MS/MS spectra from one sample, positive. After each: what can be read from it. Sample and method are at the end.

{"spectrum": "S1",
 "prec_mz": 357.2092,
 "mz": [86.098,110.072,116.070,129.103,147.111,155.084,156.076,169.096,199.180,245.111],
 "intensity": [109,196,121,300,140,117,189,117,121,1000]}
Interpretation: Fragments with one fitting formula: 156.076 C6H10N3O2+, 116.070 C5H10NO2+. Elutes at 2.5 min.

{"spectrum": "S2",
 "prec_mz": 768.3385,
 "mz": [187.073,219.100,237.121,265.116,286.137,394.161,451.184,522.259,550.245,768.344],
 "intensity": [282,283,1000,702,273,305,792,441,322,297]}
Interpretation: Likely formula C33H49N7O14 ([M+H]+, ion C33H50N7O14+). Elutes at 3.0 min.
Ranked candidates for C33H49N7O14 [M+H]+: CC(NC(=O)C(CCC(=O)O)NC(=O)C(NC(=O)CNC(=O)C(CCC(=O)O)NC(=O)C(Cc1ccc(O)cc1)NC(=O)C(N)C(C)O)C(C)C)C(=O)O (in silico) (0.19); something else (0.81)

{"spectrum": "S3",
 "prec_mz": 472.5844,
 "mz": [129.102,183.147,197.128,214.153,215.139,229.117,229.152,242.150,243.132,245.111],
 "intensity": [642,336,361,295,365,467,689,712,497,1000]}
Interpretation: No confident match or formula. Elutes at 3.6 min.

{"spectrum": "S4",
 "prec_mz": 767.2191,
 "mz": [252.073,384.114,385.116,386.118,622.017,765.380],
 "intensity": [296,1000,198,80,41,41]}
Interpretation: Best ion formula, uncertain: C28H35N10O16+. This ion alone may not settle the call. Elutes at 2.4 min.

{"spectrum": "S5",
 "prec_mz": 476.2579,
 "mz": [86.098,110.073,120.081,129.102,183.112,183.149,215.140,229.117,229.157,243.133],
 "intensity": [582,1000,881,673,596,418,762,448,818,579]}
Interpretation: Fragments with one fitting formula: 120.081 C8H10N+. Possible markers: 120.081 (phenylalanine immonium). Elutes at 3.8 min.

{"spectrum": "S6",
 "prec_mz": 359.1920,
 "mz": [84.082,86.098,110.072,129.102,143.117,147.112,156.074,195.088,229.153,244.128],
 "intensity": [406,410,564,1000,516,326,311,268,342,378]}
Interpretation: Fragments with one fitting formula: 147.112 C6H15N2O2+, 84.082 C5H10N+. Possible markers: 84.082 (lysine or pipecolate immonium). Elutes at 2.7 min.

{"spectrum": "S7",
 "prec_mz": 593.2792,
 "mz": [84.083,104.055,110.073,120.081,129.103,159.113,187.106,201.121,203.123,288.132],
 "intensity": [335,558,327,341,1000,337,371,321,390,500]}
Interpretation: Fragments with one fitting formula: 159.113 C7H15N2O2+, 120.081 C8H10N+. Possible markers: 120.081 (phenylalanine immonium). Elutes at 3.5 min.

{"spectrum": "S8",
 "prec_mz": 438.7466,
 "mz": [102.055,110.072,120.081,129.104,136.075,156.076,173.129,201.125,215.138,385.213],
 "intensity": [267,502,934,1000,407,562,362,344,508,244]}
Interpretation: Fragments with one fitting formula: 156.076 C6H10N3O2+, 120.081 C8H10N+, 102.055 C4H8NO2+. Possible markers: 120.081 (phenylalanine immonium). Elutes at 3.5 min.

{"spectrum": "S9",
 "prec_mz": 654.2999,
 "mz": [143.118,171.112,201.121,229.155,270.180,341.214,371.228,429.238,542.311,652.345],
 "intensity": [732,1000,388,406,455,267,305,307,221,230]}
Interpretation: Fragments with one fitting formula: 143.118 C7H15N2O+. Elutes at 3.8 min.

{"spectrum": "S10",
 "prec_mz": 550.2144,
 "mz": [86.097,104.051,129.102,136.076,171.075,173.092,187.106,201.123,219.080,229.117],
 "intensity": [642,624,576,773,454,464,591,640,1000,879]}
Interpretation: Fragments with one fitting formula: 173.092 C7H13N2O3+, 136.076 C8H10NO+. Possible markers: 136.076 (tyrosine immonium). Elutes at 2.9 min.

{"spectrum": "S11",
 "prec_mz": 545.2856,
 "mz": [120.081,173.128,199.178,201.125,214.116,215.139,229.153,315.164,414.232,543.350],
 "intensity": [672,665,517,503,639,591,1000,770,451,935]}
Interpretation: Fragments with one fitting formula: 120.081 C8H10N+. Possible markers: 120.081 (phenylalanine immonium). Elutes at 3.5 min.

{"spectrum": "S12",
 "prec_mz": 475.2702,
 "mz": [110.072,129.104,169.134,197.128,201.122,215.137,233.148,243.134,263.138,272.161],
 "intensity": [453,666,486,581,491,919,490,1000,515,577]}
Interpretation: Fragments with one fitting formula: 169.134 C9H17N2O+. Elutes at 3.2 min.

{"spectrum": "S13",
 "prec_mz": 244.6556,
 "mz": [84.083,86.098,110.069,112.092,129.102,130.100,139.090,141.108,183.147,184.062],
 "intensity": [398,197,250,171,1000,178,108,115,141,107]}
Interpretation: Unassigned. Elutes at 2.4 min.

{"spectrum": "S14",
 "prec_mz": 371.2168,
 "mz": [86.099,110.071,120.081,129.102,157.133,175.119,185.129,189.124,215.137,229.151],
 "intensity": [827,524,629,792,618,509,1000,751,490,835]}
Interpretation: Fragments with one fitting formula: 120.081 C8H10N+, 110.071 C5H8N3+. Possible markers: 120.081 (phenylalanine immonium), 110.071 (histidine immonium). Elutes at 2.8 min.

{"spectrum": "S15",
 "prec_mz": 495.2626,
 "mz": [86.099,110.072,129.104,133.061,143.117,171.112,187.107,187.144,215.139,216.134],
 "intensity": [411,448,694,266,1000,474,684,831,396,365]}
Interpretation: Unknown. Elutes at 2.8 min.

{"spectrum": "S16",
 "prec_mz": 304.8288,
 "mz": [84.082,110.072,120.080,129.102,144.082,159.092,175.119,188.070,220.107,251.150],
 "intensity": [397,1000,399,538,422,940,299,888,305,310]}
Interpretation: No annotation. Elutes at 3.1 min.

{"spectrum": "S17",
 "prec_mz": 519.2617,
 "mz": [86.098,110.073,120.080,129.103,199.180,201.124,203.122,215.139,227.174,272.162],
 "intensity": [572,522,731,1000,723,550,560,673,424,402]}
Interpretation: Fragments with one fitting formula: 120.080 C8H10N+. Possible markers: 120.080 (phenylalanine immonium). Elutes at 3.8 min.

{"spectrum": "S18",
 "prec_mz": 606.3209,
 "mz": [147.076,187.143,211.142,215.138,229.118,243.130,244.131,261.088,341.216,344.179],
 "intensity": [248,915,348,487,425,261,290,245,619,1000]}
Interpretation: Fragments with one fitting formula: 147.076 C5H11N2O3+. Elutes at 3.5 min.

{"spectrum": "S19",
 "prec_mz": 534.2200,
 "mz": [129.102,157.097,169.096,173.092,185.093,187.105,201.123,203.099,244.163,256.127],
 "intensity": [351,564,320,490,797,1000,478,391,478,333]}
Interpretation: Fragments with one fitting formula: 173.092 C7H13N2O3+. Elutes at 2.6 min.

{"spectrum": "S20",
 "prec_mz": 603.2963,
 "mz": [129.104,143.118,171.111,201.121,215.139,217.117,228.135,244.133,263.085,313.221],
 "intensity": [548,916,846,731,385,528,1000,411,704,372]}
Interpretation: Fragments with one fitting formula: 143.118 C7H15N2O+. Elutes at 3.2 min.

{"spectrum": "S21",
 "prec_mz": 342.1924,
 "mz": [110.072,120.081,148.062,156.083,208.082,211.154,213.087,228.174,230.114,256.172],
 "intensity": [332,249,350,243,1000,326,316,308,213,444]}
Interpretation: Best ion formula, uncertain: C21H25N3Na+. Much of the strong signal is not assigned to this ion. Elutes at 2.5 min.

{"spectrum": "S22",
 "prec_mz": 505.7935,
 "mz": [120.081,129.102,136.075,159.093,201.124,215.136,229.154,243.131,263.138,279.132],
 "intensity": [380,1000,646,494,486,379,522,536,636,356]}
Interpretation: Fragments with one fitting formula: 120.081 C8H10N+. Possible markers: 120.081 (phenylalanine immonium). Elutes at 3.6 min.

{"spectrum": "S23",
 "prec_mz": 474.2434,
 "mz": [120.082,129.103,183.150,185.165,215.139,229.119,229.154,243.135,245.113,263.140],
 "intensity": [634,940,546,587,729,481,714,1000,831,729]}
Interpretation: Fragments with one fitting formula: 120.082 C8H10N+. Possible markers: 120.082 (phenylalanine immonium). Elutes at 3.6 min.

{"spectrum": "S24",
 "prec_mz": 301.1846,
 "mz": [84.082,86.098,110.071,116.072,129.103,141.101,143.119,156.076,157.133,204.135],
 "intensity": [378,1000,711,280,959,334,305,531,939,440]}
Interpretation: Not annotated. Elutes at 2.8 min.

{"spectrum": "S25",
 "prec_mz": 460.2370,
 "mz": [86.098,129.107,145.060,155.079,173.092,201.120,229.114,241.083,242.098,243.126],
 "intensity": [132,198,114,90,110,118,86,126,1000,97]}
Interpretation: Best ion formula, uncertain: C19H34N5O8+. This spectrum alone may not be enough to confirm it. Elutes at 1.4 min.

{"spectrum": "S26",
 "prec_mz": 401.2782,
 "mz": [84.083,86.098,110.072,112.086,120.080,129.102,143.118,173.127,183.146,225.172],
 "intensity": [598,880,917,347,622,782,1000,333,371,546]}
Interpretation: Fragments with one fitting formula: 143.118 C7H15N2O+, 120.080 C8H10N+, 112.086 C5H10N3+. Possible markers: 120.080 (phenylalanine immonium). Elutes at 3.4 min.

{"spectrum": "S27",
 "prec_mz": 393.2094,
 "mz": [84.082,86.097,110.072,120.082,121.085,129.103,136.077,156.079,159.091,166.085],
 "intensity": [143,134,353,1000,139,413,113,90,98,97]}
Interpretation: Composition C19H29N4O5+; not identified further. This scan alone may not settle the call. Elutes at 3.6 min.

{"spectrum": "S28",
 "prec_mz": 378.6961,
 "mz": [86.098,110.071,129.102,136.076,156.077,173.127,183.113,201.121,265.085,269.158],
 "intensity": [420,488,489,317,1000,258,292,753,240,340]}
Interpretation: Fragments with one fitting formula: 156.077 C6H10N3O2+. Elutes at 3.0 min.

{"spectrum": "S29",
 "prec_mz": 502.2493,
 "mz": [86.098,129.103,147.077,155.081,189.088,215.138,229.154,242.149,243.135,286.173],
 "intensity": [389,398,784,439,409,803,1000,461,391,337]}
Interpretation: Fragments with one fitting formula: 147.077 C5H11N2O3+. Elutes at 3.0 min.

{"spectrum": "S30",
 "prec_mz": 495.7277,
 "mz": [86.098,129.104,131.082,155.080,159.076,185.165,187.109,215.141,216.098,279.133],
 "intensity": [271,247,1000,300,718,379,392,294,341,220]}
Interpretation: Fragments with one fitting formula: 159.076 C6H11N2O3+. Elutes at 2.7 min.

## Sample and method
Sample origin: Mus musculus
Instrument: maXis 4G
Run details: extract: methanol-water (7:3); treatment: vehicle; material: duodenum
Dataset: Bile acids gavage experiment
Tags: bile acids, mice
